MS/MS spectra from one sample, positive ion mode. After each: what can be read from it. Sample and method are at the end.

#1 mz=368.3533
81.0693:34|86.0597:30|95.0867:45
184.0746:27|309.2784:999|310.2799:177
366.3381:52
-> Tentatively the lipid FA 18:1 ester of choline (C23H46NO2, [M]+). Confidence 0.63. Elutes at 7.9 min.
Peak formulas, by exact mass: 309.2784 = C20H37O2+ (C3H9N lost)

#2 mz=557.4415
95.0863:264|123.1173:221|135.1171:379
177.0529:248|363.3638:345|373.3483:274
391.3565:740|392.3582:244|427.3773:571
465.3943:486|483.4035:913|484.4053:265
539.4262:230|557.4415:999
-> Ion formula probably C32H61O7+. Confidence 0.56. Elutes at 8.8 min.
Peak formulas, by exact mass: 95.0863 = C7H11+; 123.1173 = C9H15+; 135.1171 = C10H15+; 363.3638 = C25H47O+; 391.3565 = C26H47O2+; 427.3773 = C26H51O4+; 465.3943 = C29H53O4+ (C3H8O3 lost); 483.4035 = C29H55O5+ (C3H6O2 lost); 557.4415 = C32H61O7+ (precursor)

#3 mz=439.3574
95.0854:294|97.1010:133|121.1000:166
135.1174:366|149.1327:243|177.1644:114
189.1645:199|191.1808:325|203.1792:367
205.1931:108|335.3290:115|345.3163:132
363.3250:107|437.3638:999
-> Composition C30H47O2+; not identified further. Class: Prenol lipids. Confidence 1.00. Elutes at 8.4 min.
Peak formulas, by exact mass: 95.0854 = C7H11+; 97.1010 = C7H13+; 135.1174 = C10H15+; 149.1327 = C11H17+; 177.1644 = C13H21+; 189.1645 = C14H21+; 203.1792 = C15H23+; 345.3163 = C24H41O+ (C6H6O lost); 363.3250 = C24H43O2+ (C6H4 lost)

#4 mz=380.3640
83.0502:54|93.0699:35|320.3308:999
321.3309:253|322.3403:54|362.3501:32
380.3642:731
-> Candidate ion formulas, none certain: C23H46N3O+ (51% of fragment height). If right, neutral C23H45N3O, [M+H]+. Assuming C23H46N3O+: peaks explained: 320.3308 C22H42N+, 83.0502 C5H7O+. Elutes at 8.7 min.

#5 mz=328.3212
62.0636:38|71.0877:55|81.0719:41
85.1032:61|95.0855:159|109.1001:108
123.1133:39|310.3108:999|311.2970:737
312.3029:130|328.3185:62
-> Tentatively NAE 18:0, CCCCCCCCCCCCCCCCCC(=O)NCCO or a related isomer (C20H41NO2, [M+H]+). Class: Organonitrogen compounds. A better scan would help confirm this. Confidence 0.55. Elutes at 8.7 min.
Peak formulas, by exact mass: 95.0855 = C7H11+; 310.3108 = C20H40NO+ (H2O lost); 328.3185 = C20H42NO2+ (precursor)
Possible structures for C20H41NO2 [M+H]+ (probability): NAE 18:0, CCCCCCCCCCCCCCCCCC(=O)NCCO (0.55); something else (0.45)

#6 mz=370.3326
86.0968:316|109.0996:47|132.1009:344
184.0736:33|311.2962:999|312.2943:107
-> Tentatively Leu-C16:0, CCCCCCCCCCCCCCCC(=O)NC(CC(C)C)C(=O)O or a related isomer (C22H43NO3, [M+H]+). Elutes at 8.9 min.

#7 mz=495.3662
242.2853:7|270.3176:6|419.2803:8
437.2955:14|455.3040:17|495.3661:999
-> Composition C27H52NaO6+; not identified further. This ion alone may not settle the call. Elutes at 8.8 min.

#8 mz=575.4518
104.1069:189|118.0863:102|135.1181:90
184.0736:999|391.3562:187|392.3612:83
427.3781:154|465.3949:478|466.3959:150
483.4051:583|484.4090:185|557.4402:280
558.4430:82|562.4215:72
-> Mass differences fit H2O to 557.4402. Small ions: 118.0863 C5H12NO2+, 104.1069 C5H14NO+. Elutes at 9.0 min.

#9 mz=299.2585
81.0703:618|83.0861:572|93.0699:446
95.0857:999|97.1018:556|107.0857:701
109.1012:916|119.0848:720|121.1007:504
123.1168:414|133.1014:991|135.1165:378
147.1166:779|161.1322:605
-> Tentatively the lipid FA 18:1;O (C18H34O3, [M+H]+). Confidence 0.51. Elutes at 7.3 min.
Peak formulas, by exact mass: 81.0703 = C6H9+; 83.0861 = C6H11+; 93.0699 = C7H9+; 95.0857 = C7H11+; 97.1018 = C7H13+; 107.0857 = C8H11+; 109.1012 = C8H13+; 119.0848 = C9H11+; 121.1007 = C9H13+; 123.1168 = C9H15+; 133.1014 = C10H13+; 135.1165 = C10H15+; 147.1166 = C11H15+; 161.1322 = C12H17+

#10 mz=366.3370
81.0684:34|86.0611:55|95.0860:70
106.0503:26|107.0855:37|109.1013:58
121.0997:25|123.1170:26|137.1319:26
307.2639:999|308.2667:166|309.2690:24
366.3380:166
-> C23H44NO2+; most likely C23H44NO2 as [M]+. No structure assigned. Confidence 0.89. Elutes at 7.5 min.
Peak formulas, by exact mass: 86.0611 = C4H8NO+; 95.0860 = C7H11+; 109.1013 = C8H13+; 307.2639 = C20H35O2+ (C3H9N lost); 366.3380 = C23H44NO2+ (precursor)

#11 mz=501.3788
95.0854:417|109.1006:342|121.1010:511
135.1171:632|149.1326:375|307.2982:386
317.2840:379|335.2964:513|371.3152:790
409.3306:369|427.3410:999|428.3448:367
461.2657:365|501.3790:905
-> Small ions: 149.1326 C11H17+, 135.1171 C10H15+, 121.1010 C9H13+, 95.0854 C7H11+. Elutes at 7.6 min.

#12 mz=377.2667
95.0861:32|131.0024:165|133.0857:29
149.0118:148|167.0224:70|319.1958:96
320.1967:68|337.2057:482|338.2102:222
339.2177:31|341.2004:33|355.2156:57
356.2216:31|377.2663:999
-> Composition C21H38NaO4+; not identified further. This ion alone may not settle the call. Much of the strong signal is not assigned to this ion. Elutes at 8.2 min.

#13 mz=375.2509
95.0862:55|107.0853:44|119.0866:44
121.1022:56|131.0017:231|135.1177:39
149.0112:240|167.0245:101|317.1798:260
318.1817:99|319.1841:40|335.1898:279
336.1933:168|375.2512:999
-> Composition C21H36NaO4+; not identified further. This ion alone may not settle the call. Much of the strong signal is not assigned to this ion. Elutes at 7.7 min.

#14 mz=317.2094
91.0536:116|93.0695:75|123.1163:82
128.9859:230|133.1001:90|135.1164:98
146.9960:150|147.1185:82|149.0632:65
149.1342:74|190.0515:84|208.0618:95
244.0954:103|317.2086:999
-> Composition C18H30NaO3+; not identified further. This ion alone may not settle the call. Elutes at 7.3 min.

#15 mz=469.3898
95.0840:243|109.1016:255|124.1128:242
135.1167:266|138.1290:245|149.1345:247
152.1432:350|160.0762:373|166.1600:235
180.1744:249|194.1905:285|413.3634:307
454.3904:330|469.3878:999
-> Small ions: 152.1432 C10H18N+, 135.1167 C10H15+, 109.1016 C8H13+. Elutes at 9.1 min.

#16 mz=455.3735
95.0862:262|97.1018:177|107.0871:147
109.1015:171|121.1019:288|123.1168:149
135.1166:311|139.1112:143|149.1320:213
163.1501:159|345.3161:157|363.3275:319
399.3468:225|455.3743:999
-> Ion formula probably C27H51O5+. Confidence 0.86. Elutes at 8.7 min.
Peak formulas, by exact mass: 95.0862 = C7H11+; 97.1018 = C7H13+; 109.1015 = C8H13+; 121.1019 = C9H13+; 123.1168 = C9H15+; 135.1166 = C10H15+; 139.1112 = C9H15O+; 149.1320 = C11H17+; 345.3161 = C24H41O+; 363.3275 = C24H43O2+ (C3H8O3 lost); 399.3468 = C24H47O4+ (C3H4O lost); 455.3743 = C27H51O5+ (precursor)

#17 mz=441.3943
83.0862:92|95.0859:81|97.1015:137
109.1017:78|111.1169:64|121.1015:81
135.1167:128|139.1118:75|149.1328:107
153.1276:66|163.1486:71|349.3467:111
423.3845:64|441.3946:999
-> Tentatively the lipid MG 24:1 (C27H52O4, [M+H]+). Confidence 0.66. Elutes at 9.0 min.
Peak formulas, by exact mass: 83.0862 = C6H11+; 95.0859 = C7H11+; 97.1015 = C7H13+; 109.1017 = C8H13+; 111.1169 = C8H15+; 121.1015 = C9H13+; 135.1167 = C10H15+; 139.1118 = C9H15O+; 149.1328 = C11H17+; 153.1276 = C10H17O+; 163.1486 = C12H19+; 349.3467 = C24H45O+ (C3H8O3 lost); 423.3845 = C27H51O3+ (H2O lost); 441.3946 = C27H53O4+ (precursor)

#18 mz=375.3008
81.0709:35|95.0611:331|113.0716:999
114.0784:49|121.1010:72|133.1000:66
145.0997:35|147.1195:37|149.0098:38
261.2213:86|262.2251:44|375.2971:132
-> Candidate ion formulas, none certain: C23H39N2O2+ (66% of fragment height). If right, neutral C23H38N2O2, [M+H]+. Assuming C23H39N2O2+: main product ions: 261.2213 C18H29O+, 121.1010 C9H13+, 113.0716 C5H9N2O+, 95.0611 C5H7N2+. Elutes at 7.4 min.

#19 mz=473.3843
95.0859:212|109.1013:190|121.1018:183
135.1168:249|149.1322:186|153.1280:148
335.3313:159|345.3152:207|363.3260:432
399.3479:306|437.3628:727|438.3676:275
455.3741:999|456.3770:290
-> Tentatively the lipid MG 24:1;O2 (C27H52O6, [M+H]+). Confidence 0.52. Elutes at 8.8 min.
Peak formulas, by exact mass: 95.0859 = C7H11+; 109.1013 = C8H13+; 121.1018 = C9H13+; 135.1168 = C10H15+; 149.1322 = C11H17+; 153.1280 = C10H17O+; 335.3313 = C23H43O+; 345.3152 = C24H41O+; 363.3260 = C24H43O2+; 399.3479 = C24H47O4+ (C3H6O2 lost); 437.3628 = C27H49O4+ (2 H2O lost); 455.3741 = C27H51O5+ (H2O lost)

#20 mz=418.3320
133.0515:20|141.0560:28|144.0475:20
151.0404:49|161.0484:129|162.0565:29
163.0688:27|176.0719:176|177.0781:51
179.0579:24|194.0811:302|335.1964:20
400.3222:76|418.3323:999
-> Ion formula probably C26H44NO3+. Elutes at 8.9 min.

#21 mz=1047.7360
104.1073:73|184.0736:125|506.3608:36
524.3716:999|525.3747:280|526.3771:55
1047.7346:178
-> Composition C52H109N2O14P2+; not identified further. Much of the strong signal is not assigned to this ion. Elutes at 7.7 min.

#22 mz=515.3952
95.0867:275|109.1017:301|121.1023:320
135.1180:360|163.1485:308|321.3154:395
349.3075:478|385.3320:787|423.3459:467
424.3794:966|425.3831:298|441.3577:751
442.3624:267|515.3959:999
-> Small ions: 163.1485 C12H19+, 109.1017 C8H13+. Elutes at 8.0 min.

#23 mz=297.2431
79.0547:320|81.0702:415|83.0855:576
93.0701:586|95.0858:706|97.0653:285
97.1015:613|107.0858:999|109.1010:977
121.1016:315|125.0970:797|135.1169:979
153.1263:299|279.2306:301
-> Tentatively the lipid FA 18:2;O (C18H32O3, [M+H]+). Confidence 0.54. Elutes at 7.6 min.
Peak formulas, by exact mass: 79.0547 = C6H7+; 81.0702 = C6H9+; 83.0855 = C6H11+; 93.0701 = C7H9+; 95.0858 = C7H11+; 97.0653 = C6H9O+; 97.1015 = C7H13+; 107.0858 = C8H11+; 109.1010 = C8H13+; 121.1016 = C9H13+; 125.0970 = C8H13O+; 135.1169 = C10H15+

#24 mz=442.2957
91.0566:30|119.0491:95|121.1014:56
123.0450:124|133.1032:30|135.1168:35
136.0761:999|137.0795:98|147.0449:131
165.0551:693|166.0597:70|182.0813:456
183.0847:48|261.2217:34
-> Tentatively the lipid FA 18:3 amide of tyrosine (C27H39NO4, [M+H]+). Confidence 0.69. Elutes at 7.5 min.
Peak formulas, by exact mass: 119.0491 = C8H7O+; 121.1014 = C9H13+; 123.0450 = C7H7O2+; 136.0761 = C8H10NO+; 147.0449 = C9H7O2+; 165.0551 = C9H9O3+; 182.0813 = C9H12NO3+

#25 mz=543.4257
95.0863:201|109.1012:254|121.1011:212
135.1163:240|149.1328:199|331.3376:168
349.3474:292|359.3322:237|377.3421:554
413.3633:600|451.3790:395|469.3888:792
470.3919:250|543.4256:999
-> Ion formula probably C31H59O7+. This ion alone may not settle the call. Confidence 0.89. Elutes at 8.7 min.
Peak formulas, by exact mass: 95.0863 = C7H11+; 109.1012 = C8H13+; 121.1011 = C9H13+; 135.1163 = C10H15+; 149.1328 = C11H17+; 349.3474 = C24H45O+; 377.3421 = C25H45O2+; 413.3633 = C25H49O4+; 451.3790 = C28H51O4+ (C3H8O3 lost); 469.3888 = C28H53O5+ (C3H6O2 lost); 543.4256 = C31H59O7+ (precursor)

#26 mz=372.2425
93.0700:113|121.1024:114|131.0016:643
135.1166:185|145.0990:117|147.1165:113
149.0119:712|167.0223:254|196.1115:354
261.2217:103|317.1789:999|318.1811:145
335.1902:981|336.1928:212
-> Small ions: 147.1165 C11H15+, 135.1166 C10H15+, 93.0700 C7H9+. Elutes at 7.8 min.

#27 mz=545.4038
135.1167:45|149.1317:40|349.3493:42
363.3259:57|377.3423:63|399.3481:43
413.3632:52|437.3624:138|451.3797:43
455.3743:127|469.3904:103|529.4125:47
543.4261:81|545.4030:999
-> Ion formula probably C28H58NaO8+. This ion alone may not settle the call. Confidence 0.68. Elutes at 8.5 min.
Peak formulas, by exact mass: 135.1167 = C10H15+; 377.3423 = C25H45O2+; 399.3481 = C24H47O4+; 413.3632 = C25H49O4+; 437.3624 = C27H49O4+; 451.3797 = C28H51O4+ (H7NaO4 lost); 455.3743 = C27H51O5+ (CH7NaO3 lost); 469.3904 = C28H53O5+ (H5NaO3 lost); 545.4030 = C28H58NaO8+ (precursor)

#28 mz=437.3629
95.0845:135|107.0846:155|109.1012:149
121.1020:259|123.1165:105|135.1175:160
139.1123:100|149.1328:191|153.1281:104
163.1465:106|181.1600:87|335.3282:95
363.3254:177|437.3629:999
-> Ion formula probably C27H49O4+. This ion alone may not settle the call. Confidence 0.76. Elutes at 8.4 min.
Peak formulas, by exact mass: 109.1012 = C8H13+; 121.1020 = C9H13+; 123.1165 = C9H15+; 135.1175 = C10H15+; 139.1123 = C9H15O+; 149.1328 = C11H17+; 153.1281 = C10H17O+; 363.3254 = C24H43O2+ (C3H6O2 lost); 437.3629 = C27H49O4+ (precursor)

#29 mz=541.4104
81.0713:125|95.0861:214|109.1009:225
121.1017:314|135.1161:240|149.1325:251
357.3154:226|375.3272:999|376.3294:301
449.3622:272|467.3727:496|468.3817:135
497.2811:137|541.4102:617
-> Small ions: 149.1325 C11H17+, 121.1017 C9H13+, 109.1009 C8H13+, 95.0861 C7H11+. Elutes at 8.4 min.

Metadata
Source given for the study: food metagenome
Mass spectrometer: maXis
Study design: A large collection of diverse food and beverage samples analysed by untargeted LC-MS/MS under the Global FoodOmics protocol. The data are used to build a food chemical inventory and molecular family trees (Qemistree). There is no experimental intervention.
Material: black chia seeds
Study: GFOP - subsets - Qemistree
